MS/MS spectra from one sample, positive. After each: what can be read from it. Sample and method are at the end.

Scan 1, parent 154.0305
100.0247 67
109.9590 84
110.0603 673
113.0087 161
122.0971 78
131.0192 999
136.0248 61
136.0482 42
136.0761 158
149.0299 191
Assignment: No confident formula. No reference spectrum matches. It comes off at 0.3 min.

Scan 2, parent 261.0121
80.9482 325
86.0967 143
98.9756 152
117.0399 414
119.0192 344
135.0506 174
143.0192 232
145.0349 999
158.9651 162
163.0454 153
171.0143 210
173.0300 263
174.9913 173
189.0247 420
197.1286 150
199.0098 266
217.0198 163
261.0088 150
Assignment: Precursor loses C6H12O6 to 80.9482. No confident formula. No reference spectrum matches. It comes off at 0.4 min.

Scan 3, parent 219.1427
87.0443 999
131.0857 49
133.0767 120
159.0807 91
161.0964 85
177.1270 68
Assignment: Fragments with one fitting formula: 87.0443 C4H7O2+. No confident formula. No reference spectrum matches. It comes off at 1.3 min.

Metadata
Organism listed for the study: Homo sapiens
Mass spectrometer: Q Exactive
Sample: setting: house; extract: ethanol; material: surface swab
Dataset: Homechem LCMS data
